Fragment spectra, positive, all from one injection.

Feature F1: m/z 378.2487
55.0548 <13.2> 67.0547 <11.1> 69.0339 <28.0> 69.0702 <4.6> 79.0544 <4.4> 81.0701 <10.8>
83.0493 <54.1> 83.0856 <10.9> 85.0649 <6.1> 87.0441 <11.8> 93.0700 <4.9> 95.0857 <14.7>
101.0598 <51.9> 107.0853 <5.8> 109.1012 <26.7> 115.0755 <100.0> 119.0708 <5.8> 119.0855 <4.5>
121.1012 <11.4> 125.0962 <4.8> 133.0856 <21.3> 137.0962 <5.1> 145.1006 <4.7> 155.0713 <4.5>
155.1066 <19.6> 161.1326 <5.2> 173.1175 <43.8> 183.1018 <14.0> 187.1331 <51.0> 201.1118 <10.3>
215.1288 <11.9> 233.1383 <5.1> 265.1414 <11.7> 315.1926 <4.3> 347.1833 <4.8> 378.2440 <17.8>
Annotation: C18H36NO7+; most likely C18H32O7 as [M+NH4]+. No structure assigned. Confidence 0.90. Retention time: 210 s.
Peak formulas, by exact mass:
  233.1383 C11H21O5+
  215.1288 C11H19O4+
  201.1118 C10H17O4+
  187.1331 C10H19O3+
  183.1018 C10H15O3+
  173.1175 C9H17O3+
  161.1326 C12H17+
  155.1066 C9H15O2+
  155.0713 C8H11O3+
  145.1006 C11H13+
  137.0962 C9H13O+
  133.0856 C6H13O3+
  125.0962 C8H13O+
  121.1012 C9H13+
  119.0855 C9H11+
  119.0708 C5H11O3+
  115.0755 C6H11O2+
  109.1012 C8H13+
  107.0853 C8H11+
  101.0598 C5H9O2+
  95.0857 C7H11+
  93.0700 C7H9+
  87.0441 C4H7O2+
  85.0649 C5H9O+
  83.0856 C6H11+
  83.0493 C5H7O+
  81.0701 C6H9+
  79.0544 C6H7+
  69.0702 C5H9+
  69.0339 C4H5O+
  67.0547 C5H7+
  55.0548 C4H7+

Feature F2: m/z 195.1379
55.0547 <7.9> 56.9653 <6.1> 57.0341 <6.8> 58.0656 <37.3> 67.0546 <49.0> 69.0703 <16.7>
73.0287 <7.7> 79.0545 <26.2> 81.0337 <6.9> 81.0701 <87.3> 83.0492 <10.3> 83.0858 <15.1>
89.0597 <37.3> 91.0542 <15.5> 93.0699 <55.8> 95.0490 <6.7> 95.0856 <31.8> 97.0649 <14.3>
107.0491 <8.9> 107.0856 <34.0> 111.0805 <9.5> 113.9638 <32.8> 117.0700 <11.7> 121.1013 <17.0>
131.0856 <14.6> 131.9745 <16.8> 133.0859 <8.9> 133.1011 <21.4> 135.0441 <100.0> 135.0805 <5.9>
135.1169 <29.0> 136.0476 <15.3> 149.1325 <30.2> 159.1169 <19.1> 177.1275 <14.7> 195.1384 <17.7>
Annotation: The ion is C12H19O2+. Confidence 1.00. Retention time: 207 s.
Peak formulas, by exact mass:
  195.1384 C12H19O2+ precursor
  177.1275 C12H17O+
  159.1169 C12H15+
  149.1325 C11H17+
  135.1169 C10H15+
  135.0805 C9H11O+
  133.1011 C10H13+
  131.0856 C10H11+
  121.1013 C9H13+
  117.0700 C9H9+
  111.0805 C7H11O+
  107.0856 C8H11+
  107.0491 C7H7O+
  97.0649 C6H9O+
  95.0856 C7H11+
  95.0490 C6H7O+
  93.0699 C7H9+
  91.0542 C7H7+
  83.0858 C6H11+
  83.0492 C5H7O+
  81.0701 C6H9+
  81.0337 C5H5O+
  79.0545 C6H7+
  73.0287 C3H5O2+
  69.0703 C5H9+
  67.0546 C5H7+
  57.0341 C3H5O+
  55.0547 C4H7+

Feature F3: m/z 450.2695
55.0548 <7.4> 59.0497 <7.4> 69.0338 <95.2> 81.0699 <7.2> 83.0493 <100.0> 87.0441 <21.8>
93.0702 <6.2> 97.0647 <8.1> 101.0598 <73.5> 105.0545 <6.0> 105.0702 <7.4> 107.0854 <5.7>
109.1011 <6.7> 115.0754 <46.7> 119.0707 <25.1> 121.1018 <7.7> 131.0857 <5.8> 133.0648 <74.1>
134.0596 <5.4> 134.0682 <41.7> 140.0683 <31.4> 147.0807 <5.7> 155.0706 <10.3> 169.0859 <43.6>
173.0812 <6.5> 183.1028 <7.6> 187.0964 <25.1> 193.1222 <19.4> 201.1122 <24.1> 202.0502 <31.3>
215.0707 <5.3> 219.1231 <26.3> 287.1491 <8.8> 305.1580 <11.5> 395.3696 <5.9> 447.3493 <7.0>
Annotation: Ion formula probably C21H40NO9+. Confidence 0.76. Retention time: 213 s.
Peak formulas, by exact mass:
  305.1580 C14H25O7+
  287.1491 C14H23O6+
  219.1231 C10H19O5+
  215.0707 C13H11O3+
  202.0502 C11H8NO3+
  201.1122 C10H17O4+
  193.1222 C12H17O2+
  187.0964 C9H15O4+
  173.0812 C8H13O4+
  169.0859 C9H13O3+
  155.0706 C8H11O3+
  147.0807 C10H11O+
  133.0648 C9H9O+
  131.0857 C10H11+
  121.1018 C9H13+
  119.0707 C5H11O3+
  115.0754 C6H11O2+
  109.1011 C8H13+
  107.0854 C8H11+
  105.0702 C8H9+
  105.0545 C4H9O3+
  101.0598 C5H9O2+
  97.0647 C6H9O+
  93.0702 C7H9+
  87.0441 C4H7O2+
  83.0493 C5H7O+
  81.0699 C6H9+
  69.0338 C4H5O+
  59.0497 C3H7O+
  55.0548 C4H7+

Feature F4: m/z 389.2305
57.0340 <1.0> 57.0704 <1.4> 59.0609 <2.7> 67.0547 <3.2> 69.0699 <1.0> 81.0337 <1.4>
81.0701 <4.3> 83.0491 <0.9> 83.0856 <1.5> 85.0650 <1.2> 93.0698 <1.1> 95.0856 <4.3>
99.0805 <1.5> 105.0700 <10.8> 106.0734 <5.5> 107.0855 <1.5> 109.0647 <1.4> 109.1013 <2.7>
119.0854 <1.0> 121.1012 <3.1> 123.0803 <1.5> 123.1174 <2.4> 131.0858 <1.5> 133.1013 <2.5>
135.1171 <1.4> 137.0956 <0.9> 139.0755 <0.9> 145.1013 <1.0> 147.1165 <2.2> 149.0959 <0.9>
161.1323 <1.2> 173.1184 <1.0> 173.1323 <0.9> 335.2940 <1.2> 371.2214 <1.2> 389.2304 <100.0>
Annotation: Ion formula probably C21H34NaO5+. This ion alone may not settle the call. Confidence 0.81. Retention time: 212 s.
Peak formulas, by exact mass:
  389.2304 C21H34NaO5+ precursor
  371.2214 C21H32NaO4+
  173.1323 C13H17+
  161.1323 C12H17+
  149.0959 C10H13O+
  147.1165 C11H15+
  145.1013 C11H13+
  139.0755 C8H11O2+
  137.0956 C9H13O+
  135.1171 C10H15+
  133.1013 C10H13+
  131.0858 C10H11+
  123.1174 C9H15+
  123.0803 C8H11O+
  121.1012 C9H13+
  119.0854 C9H11+
  109.1013 C8H13+
  109.0647 C7H9O+
  107.0855 C8H11+
  105.0700 C8H9+
  99.0805 C6H11O+
  95.0856 C7H11+
  93.0698 C7H9+
  85.0650 C5H9O+
  83.0856 C6H11+
  83.0491 C5H7O+
  81.0701 C6H9+
  81.0337 C5H5O+
  69.0699 C5H9+
  67.0547 C5H7+
  57.0704 C4H9+
  57.0340 C3H5O+

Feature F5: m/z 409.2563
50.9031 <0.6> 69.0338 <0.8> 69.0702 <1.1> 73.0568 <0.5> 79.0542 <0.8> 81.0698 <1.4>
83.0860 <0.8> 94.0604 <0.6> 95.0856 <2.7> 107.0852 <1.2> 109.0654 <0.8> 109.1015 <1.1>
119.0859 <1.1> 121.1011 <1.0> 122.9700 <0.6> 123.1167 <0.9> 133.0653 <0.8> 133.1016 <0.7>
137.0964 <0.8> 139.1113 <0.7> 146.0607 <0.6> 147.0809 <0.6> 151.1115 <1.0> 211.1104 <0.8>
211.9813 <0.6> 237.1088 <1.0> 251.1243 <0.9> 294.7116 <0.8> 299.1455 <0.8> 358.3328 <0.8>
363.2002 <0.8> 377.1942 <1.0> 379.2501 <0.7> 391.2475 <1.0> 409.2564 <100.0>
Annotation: Ion formula probably C21H38NaO6+. This ion alone may not settle the call. Confidence 0.73. Retention time: 209 s.
Peak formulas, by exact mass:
  409.2564 C21H38NaO6+ precursor
  391.2475 C21H36NaO5+
  299.1455 C13H24NaO6+
  251.1243 C12H20NaO4+
  237.1088 C11H18NaO4+
  151.1115 C10H15O+
  147.0809 C10H11O+
  139.1113 C9H15O+
  137.0964 C9H13O+
  133.1016 C10H13+
  133.0653 C9H9O+
  123.1167 C9H15+
  121.1011 C9H13+
  119.0859 C9H11+
  109.1015 C8H13+
  109.0654 C7H9O+
  107.0852 C8H11+
  95.0856 C7H11+
  83.0860 C6H11+
  81.0698 C6H9+
  79.0542 C6H7+
  69.0702 C5H9+
  69.0338 C4H5O+

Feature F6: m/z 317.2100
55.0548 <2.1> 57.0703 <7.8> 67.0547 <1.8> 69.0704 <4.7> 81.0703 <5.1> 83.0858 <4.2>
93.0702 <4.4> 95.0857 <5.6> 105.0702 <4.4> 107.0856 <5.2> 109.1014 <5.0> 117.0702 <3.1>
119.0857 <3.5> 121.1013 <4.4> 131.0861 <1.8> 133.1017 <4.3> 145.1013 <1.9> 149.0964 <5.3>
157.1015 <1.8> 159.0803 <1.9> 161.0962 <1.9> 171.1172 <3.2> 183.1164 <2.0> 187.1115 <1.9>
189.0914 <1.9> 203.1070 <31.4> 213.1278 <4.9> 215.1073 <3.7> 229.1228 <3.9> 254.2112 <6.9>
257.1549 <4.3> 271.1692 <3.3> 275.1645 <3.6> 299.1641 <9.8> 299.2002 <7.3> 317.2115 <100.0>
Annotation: C20H29O3+; most likely C20H28O3 as [M+H]+. No structure assigned. Confidence 0.82. Retention time: 208 s.
Peak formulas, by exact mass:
  317.2115 C20H29O3+ precursor
  299.2002 C20H27O2+
  275.1645 C17H23O3+
  271.1692 C18H23O2+
  257.1549 C17H21O2+
  229.1228 C15H17O2+
  215.1073 C14H15O2+
  213.1278 C15H17O+
  203.1070 C13H15O2+
  189.0914 C12H13O2+
  187.1115 C13H15O+
  183.1164 C14H15+
  171.1172 C13H15+
  161.0962 C11H13O+
  159.0803 C11H11O+
  157.1015 C12H13+
  149.0964 C10H13O+
  145.1013 C11H13+
  133.1017 C10H13+
  131.0861 C10H11+
  121.1013 C9H13+
  119.0857 C9H11+
  117.0702 C9H9+
  109.1014 C8H13+
  107.0856 C8H11+
  105.0702 C8H9+
  95.0857 C7H11+
  93.0702 C7H9+
  83.0858 C6H11+
  81.0703 C6H9+
  69.0704 C5H9+
  67.0547 C5H7+
  57.0703 C4H9+
  55.0548 C4H7+

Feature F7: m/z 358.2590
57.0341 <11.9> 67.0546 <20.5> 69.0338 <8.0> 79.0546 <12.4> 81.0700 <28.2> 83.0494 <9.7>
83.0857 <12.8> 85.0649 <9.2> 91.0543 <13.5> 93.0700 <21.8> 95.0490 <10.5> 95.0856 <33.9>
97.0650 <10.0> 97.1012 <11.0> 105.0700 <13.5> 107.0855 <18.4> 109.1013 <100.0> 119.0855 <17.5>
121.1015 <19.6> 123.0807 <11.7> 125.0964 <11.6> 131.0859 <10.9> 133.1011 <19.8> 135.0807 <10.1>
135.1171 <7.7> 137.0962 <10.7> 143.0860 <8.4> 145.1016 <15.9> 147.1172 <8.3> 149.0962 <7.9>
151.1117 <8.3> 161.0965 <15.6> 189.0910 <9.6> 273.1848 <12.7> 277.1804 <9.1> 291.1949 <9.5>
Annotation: Ion formula probably C19H36NO5+. Confidence 0.82. Retention time: 210 s.
Peak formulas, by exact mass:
  291.1949 C18H27O3+
  277.1804 C17H25O3+
  273.1848 C18H25O2+
  189.0910 C12H13O2+
  161.0965 C11H13O+
  151.1117 C10H15O+
  149.0962 C10H13O+
  147.1172 C11H15+
  145.1016 C11H13+
  143.0860 C11H11+
  137.0962 C9H13O+
  135.1171 C10H15+
  135.0807 C9H11O+
  133.1011 C10H13+
  131.0859 C10H11+
  125.0964 C8H13O+
  123.0807 C8H11O+
  121.1015 C9H13+
  119.0855 C9H11+
  109.1013 C8H13+
  107.0855 C8H11+
  105.0700 C8H9+
  97.1012 C7H13+
  97.0650 C6H9O+
  95.0856 C7H11+
  95.0490 C6H7O+
  93.0700 C7H9+
  91.0543 C7H7+
  85.0649 C5H9O+
  83.0857 C6H11+
  83.0494 C5H7O+
  81.0700 C6H9+
  79.0546 C6H7+
  69.0338 C4H5O+
  67.0546 C5H7+
  57.0341 C3H5O+

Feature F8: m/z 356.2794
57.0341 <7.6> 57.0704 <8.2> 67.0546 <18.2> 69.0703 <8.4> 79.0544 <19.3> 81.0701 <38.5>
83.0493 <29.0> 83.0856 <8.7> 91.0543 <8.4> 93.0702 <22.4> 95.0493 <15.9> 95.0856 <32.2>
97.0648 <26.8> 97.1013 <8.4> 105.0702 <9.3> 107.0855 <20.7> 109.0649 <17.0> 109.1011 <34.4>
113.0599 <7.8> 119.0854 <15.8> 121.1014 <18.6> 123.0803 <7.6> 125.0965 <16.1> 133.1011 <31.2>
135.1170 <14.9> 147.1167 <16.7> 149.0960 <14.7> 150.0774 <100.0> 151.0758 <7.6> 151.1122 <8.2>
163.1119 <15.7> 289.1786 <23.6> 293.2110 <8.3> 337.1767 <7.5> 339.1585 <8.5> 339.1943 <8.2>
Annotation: C20H38NO4+; most likely C20H34O4 as [M+NH4]+. No structure assigned. Confidence 0.84. Retention time: 211 s.
Peak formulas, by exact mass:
  293.2110 C18H29O3+
  163.1119 C11H15O+
  151.1122 C10H15O+
  151.0758 C9H11O2+
  149.0960 C10H13O+
  147.1167 C11H15+
  135.1170 C10H15+
  133.1011 C10H13+
  125.0965 C8H13O+
  123.0803 C8H11O+
  121.1014 C9H13+
  119.0854 C9H11+
  113.0599 C6H9O2+
  109.1011 C8H13+
  109.0649 C7H9O+
  107.0855 C8H11+
  105.0702 C8H9+
  97.1013 C7H13+
  97.0648 C6H9O+
  95.0856 C7H11+
  95.0493 C6H7O+
  93.0702 C7H9+
  91.0543 C7H7+
  83.0856 C6H11+
  83.0493 C5H7O+
  81.0701 C6H9+
  79.0544 C6H7+
  69.0703 C5H9+
  67.0546 C5H7+
  57.0704 C4H9+
  57.0341 C3H5O+

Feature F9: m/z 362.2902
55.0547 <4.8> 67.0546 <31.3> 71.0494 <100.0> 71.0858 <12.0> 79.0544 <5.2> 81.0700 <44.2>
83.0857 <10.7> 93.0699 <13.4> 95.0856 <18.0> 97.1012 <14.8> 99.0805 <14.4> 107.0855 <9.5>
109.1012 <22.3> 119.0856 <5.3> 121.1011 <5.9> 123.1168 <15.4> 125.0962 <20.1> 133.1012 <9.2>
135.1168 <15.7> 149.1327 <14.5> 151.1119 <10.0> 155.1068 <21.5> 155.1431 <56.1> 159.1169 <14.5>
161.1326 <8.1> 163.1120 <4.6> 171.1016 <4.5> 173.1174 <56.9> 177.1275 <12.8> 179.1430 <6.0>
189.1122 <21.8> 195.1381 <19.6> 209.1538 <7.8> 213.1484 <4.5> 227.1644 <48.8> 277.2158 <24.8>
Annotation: A weak lead: FA 19:1;O3, C19H36O5, [M+NH4]+. Confidence 0.68. Retention time: 207 s.
Peak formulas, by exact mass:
  277.2158 C18H29O2+
  195.1381 C12H19O2+
  189.1122 C9H17O4+
  179.1430 C12H19O+
  177.1275 C12H17O+
  173.1174 C9H17O3+
  171.1016 C9H15O3+
  163.1120 C11H15O+
  161.1326 C12H17+
  159.1169 C12H15+
  155.1431 C10H19O+
  155.1068 C9H15O2+
  151.1119 C10H15O+
  149.1327 C11H17+
  135.1168 C10H15+
  133.1012 C10H13+
  125.0962 C8H13O+
  123.1168 C9H15+
  121.1011 C9H13+
  119.0856 C9H11+
  109.1012 C8H13+
  107.0855 C8H11+
  99.0805 C6H11O+
  97.1012 C7H13+
  95.0856 C7H11+
  93.0699 C7H9+
  83.0857 C6H11+
  81.0700 C6H9+
  79.0544 C6H7+
  71.0858 C5H11+
  71.0494 C4H7O+
  67.0546 C5H7+
  55.0547 C4H7+

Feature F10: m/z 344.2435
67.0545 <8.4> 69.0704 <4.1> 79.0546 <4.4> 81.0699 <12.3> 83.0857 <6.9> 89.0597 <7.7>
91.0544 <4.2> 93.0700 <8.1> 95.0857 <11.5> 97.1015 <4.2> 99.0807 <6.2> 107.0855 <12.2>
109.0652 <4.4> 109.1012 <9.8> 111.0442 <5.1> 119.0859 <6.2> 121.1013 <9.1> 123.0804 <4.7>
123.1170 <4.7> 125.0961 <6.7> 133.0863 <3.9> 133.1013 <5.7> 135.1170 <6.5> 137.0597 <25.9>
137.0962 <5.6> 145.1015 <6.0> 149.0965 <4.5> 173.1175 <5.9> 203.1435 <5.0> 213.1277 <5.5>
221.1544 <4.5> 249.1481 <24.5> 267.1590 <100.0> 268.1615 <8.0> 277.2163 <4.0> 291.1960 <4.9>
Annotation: C18H34NO5+; most likely C18H30O5 as [M+NH4]+. No structure assigned. This scan alone may not settle the call. Confidence 0.85. Retention time: 214 s.
Peak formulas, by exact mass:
  291.1960 C18H27O3+
  267.1590 C15H23O4+
  249.1481 C15H21O3+
  213.1277 C15H17O+
  173.1175 C9H17O3+
  149.0965 C10H13O+
  145.1015 C11H13+
  137.0962 C9H13O+
  137.0597 C8H9O2+
  135.1170 C10H15+
  133.1013 C10H13+
  125.0961 C8H13O+
  123.1170 C9H15+
  123.0804 C8H11O+
  121.1013 C9H13+
  119.0859 C9H11+
  111.0442 C6H7O2+
  109.1012 C8H13+
  109.0652 C7H9O+
  107.0855 C8H11+
  99.0807 C6H11O+
  97.1015 C7H13+
  95.0857 C7H11+
  93.0700 C7H9+
  91.0544 C7H7+
  83.0857 C6H11+
  81.0699 C6H9+
  79.0546 C6H7+
  69.0704 C5H9+
  67.0545 C5H7+

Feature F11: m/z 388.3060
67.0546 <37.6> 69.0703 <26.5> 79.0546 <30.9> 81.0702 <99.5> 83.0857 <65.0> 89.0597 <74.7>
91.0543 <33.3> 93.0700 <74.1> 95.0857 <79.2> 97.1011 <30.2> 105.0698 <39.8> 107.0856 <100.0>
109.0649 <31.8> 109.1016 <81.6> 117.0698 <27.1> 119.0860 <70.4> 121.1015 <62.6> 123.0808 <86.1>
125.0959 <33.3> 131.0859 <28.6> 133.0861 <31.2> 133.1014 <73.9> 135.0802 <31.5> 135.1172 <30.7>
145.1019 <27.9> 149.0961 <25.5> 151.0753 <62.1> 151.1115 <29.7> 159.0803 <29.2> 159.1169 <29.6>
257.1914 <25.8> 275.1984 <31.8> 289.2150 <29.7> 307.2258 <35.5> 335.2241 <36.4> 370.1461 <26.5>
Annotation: Ion formula probably C21H42NO5+. Confidence 0.57. Retention time: 208 s.
Peak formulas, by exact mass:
  307.2258 C19H31O3+
  289.2150 C19H29O2+
  257.1914 C18H25O+
  159.1169 C12H15+
  159.0803 C11H11O+
  151.1115 C10H15O+
  151.0753 C9H11O2+
  149.0961 C10H13O+
  145.1019 C11H13+
  135.1172 C10H15+
  135.0802 C9H11O+
  133.1014 C10H13+
  131.0859 C10H11+
  125.0959 C8H13O+
  123.0808 C8H11O+
  121.1015 C9H13+
  119.0860 C9H11+
  117.0698 C9H9+
  109.1016 C8H13+
  109.0649 C7H9O+
  107.0856 C8H11+
  105.0698 C8H9+
  97.1011 C7H13+
  95.0857 C7H11+
  93.0700 C7H9+
  91.0543 C7H7+
  83.0857 C6H11+
  81.0702 C6H9+
  79.0546 C6H7+
  69.0703 C5H9+
  67.0546 C5H7+

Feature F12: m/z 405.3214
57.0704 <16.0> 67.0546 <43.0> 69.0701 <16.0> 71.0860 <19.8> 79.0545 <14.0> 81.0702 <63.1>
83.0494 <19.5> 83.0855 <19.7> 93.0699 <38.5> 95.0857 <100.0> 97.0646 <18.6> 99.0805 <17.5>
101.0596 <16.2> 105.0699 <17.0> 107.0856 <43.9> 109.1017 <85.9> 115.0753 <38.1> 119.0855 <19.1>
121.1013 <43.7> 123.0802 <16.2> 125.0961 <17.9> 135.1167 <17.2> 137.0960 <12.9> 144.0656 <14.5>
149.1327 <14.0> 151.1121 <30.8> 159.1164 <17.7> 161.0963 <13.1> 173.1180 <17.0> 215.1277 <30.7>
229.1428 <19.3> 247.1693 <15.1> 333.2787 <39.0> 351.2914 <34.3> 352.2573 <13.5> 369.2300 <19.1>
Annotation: C22H45O6+; most likely C22H44O6 as [M+H]+. No structure assigned. Likely class: Fatty Acyls. This scan alone may not settle the call. Confidence 0.88. Retention time: 208 s.
Structure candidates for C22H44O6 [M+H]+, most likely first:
  9% 3,5,10,14,15-pentahydroxy-12,16-dimethylicosan-2-one, CCCCC(C)C(O)C(O)CC(C)CC(O)CCCCC(O)CC(O)C(C)=O
  5% 9,10,12,13-tetrahydroxydocosanoic acid, CCCCCCCCCC(O)C(O)CC(O)C(O)CCCCCCCC(=O)O
  4% CCCCCCCC(O)C(O)CCC(O)C(O)CCCCCCCCC(=O)O (in silico)
  82% something else
Peak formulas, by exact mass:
  351.2914 C22H39O3+
  333.2787 C22H37O2+
  215.1277 C11H19O4+
  173.1180 C9H17O3+
  161.0963 C11H13O+
  159.1164 C12H15+
  151.1121 C10H15O+
  149.1327 C11H17+
  137.0960 C9H13O+
  135.1167 C10H15+
  125.0961 C8H13O+
  123.0802 C8H11O+
  121.1013 C9H13+
  119.0855 C9H11+
  115.0753 C6H11O2+
  109.1017 C8H13+
  107.0856 C8H11+
  105.0699 C8H9+
  101.0596 C5H9O2+
  99.0805 C6H11O+
  97.0646 C6H9O+
  95.0857 C7H11+
  93.0699 C7H9+
  83.0855 C6H11+
  83.0494 C5H7O+
  81.0702 C6H9+
  79.0545 C6H7+
  71.0860 C5H11+
  69.0701 C5H9+
  67.0546 C5H7+
  57.0704 C4H9+

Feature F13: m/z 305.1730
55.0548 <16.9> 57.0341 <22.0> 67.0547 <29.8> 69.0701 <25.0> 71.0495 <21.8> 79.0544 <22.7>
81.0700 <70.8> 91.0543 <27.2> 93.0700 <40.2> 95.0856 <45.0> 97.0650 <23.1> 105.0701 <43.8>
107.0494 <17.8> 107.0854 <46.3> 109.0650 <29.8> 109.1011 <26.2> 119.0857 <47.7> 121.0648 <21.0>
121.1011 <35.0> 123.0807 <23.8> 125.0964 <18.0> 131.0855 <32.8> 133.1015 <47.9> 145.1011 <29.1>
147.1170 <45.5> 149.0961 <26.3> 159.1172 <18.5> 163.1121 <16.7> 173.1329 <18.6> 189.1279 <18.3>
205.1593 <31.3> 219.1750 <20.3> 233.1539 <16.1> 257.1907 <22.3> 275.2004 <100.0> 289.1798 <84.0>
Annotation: Ion formula probably C18H25O4+. Confidence 0.61. Retention time: 208 s.
Peak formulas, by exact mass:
  233.1539 C15H21O2+
  219.1750 C15H23O+
  205.1593 C14H21O+
  189.1279 C13H17O+
  173.1329 C13H17+
  163.1121 C11H15O+
  159.1172 C12H15+
  149.0961 C10H13O+
  147.1170 C11H15+
  145.1011 C11H13+
  133.1015 C10H13+
  131.0855 C10H11+
  125.0964 C8H13O+
  123.0807 C8H11O+
  121.1011 C9H13+
  121.0648 C8H9O+
  119.0857 C9H11+
  109.1011 C8H13+
  109.0650 C7H9O+
  107.0854 C8H11+
  107.0494 C7H7O+
  105.0701 C8H9+
  97.0650 C6H9O+
  95.0856 C7H11+
  93.0700 C7H9+
  91.0543 C7H7+
  81.0700 C6H9+
  79.0544 C6H7+
  71.0495 C4H7O+
  69.0701 C5H9+
  67.0547 C5H7+
  57.0341 C3H5O+
  55.0548 C4H7+

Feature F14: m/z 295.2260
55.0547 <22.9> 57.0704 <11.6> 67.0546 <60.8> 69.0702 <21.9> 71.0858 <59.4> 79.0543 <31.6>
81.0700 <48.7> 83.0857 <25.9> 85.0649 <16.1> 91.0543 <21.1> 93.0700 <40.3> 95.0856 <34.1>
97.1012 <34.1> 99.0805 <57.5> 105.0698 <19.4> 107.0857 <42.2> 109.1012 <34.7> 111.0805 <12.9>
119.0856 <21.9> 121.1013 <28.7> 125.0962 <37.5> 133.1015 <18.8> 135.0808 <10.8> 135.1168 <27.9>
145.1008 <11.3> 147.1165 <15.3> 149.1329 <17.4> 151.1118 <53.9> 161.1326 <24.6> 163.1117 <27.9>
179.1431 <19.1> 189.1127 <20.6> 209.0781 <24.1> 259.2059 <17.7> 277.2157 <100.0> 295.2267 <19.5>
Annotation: A weak lead: FA 18:3;O, C18H30O3, [M+H]+. Confidence 0.54. Retention time: 207 s.
Peak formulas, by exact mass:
  295.2267 C18H31O3+ precursor
  277.2157 C18H29O2+
  259.2059 C18H27O+
  179.1431 C12H19O+
  163.1117 C11H15O+
  161.1326 C12H17+
  151.1118 C10H15O+
  149.1329 C11H17+
  147.1165 C11H15+
  145.1008 C11H13+
  135.1168 C10H15+
  135.0808 C9H11O+
  133.1015 C10H13+
  125.0962 C8H13O+
  121.1013 C9H13+
  119.0856 C9H11+
  111.0805 C7H11O+
  109.1012 C8H13+
  107.0857 C8H11+
  105.0698 C8H9+
  99.0805 C6H11O+
  97.1012 C7H13+
  95.0856 C7H11+
  93.0700 C7H9+
  91.0543 C7H7+
  85.0649 C5H9O+
  83.0857 C6H11+
  81.0700 C6H9+
  79.0543 C6H7+
  71.0858 C5H11+
  69.0702 C5H9+
  67.0546 C5H7+
  57.0704 C4H9+
  55.0547 C4H7+

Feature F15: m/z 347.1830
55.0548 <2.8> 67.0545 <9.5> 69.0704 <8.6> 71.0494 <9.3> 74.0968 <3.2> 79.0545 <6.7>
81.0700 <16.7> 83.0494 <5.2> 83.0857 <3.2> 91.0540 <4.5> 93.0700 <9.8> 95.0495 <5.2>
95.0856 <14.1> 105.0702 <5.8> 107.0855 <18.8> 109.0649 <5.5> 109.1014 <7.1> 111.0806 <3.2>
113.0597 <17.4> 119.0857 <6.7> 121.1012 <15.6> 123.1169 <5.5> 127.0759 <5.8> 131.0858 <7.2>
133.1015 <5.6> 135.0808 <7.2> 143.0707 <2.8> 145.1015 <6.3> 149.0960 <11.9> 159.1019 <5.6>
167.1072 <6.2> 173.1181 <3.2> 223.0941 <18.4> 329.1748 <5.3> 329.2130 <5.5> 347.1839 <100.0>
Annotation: Ion formula probably C18H28NaO5+. Confidence 0.53. Retention time: 206 s.
Peak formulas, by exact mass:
  347.1839 C18H28NaO5+ precursor
  223.0941 C10H16NaO4+
  173.1181 C9H17O3+
  167.1072 C10H15O2+
  159.1019 C8H15O3+
  149.0960 C10H13O+
  145.1015 C11H13+
  143.0707 C7H11O3+
  135.0808 C9H11O+
  133.1015 C10H13+
  131.0858 C10H11+
  127.0759 C7H11O2+
  123.1169 C9H15+
  121.1012 C9H13+
  119.0857 C9H11+
  113.0597 C6H9O2+
  111.0806 C7H11O+
  109.1014 C8H13+
  109.0649 C7H9O+
  107.0855 C8H11+
  105.0702 C8H9+
  95.0856 C7H11+
  95.0495 C6H7O+
  93.0700 C7H9+
  91.0540 C7H7+
  83.0857 C6H11+
  83.0494 C5H7O+
  81.0700 C6H9+
  79.0545 C6H7+
  71.0494 C4H7O+
  69.0704 C5H9+
  67.0545 C5H7+
  55.0548 C4H7+

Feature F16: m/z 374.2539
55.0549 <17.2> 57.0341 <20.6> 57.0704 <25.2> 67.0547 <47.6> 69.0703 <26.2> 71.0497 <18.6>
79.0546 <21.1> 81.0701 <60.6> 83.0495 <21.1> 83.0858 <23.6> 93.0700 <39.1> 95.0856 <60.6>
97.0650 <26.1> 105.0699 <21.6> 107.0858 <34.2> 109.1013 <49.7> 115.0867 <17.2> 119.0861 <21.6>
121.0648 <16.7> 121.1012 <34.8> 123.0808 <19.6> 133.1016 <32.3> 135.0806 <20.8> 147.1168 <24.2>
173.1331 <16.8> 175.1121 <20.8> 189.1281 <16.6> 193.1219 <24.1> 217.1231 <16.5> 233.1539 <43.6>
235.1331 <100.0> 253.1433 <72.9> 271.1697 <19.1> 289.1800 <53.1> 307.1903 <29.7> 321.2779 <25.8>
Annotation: C19H36NO6+; most likely C19H32O6 as [M+NH4]+. No structure assigned. This scan alone may not settle the call. Confidence 0.88. Retention time: 209 s.
Peak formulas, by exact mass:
  307.1903 C18H27O4+
  289.1800 C18H25O3+
  271.1697 C18H23O2+
  193.1219 C12H17O2+
  189.1281 C13H17O+
  175.1121 C12H15O+
  173.1331 C13H17+
  147.1168 C11H15+
  135.0806 C9H11O+
  133.1016 C10H13+
  123.0808 C8H11O+
  121.1012 C9H13+
  121.0648 C8H9O+
  119.0861 C9H11+
  109.1013 C8H13+
  107.0858 C8H11+
  105.0699 C8H9+
  97.0650 C6H9O+
  95.0856 C7H11+
  93.0700 C7H9+
  83.0858 C6H11+
  83.0495 C5H7O+
  81.0701 C6H9+
  79.0546 C6H7+
  71.0497 C4H7O+
  69.0703 C5H9+
  67.0547 C5H7+
  57.0704 C4H9+
  57.0341 C3H5O+
  55.0549 C4H7+

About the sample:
Source given for the study: environmental samples
Acquired on: Q Exactive
Preparation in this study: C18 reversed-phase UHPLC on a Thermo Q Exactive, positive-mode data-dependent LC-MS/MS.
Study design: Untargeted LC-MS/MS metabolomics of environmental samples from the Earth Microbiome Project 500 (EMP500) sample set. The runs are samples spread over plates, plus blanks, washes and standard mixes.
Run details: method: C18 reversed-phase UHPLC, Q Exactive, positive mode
Data set: EMP 500 Metabolomics
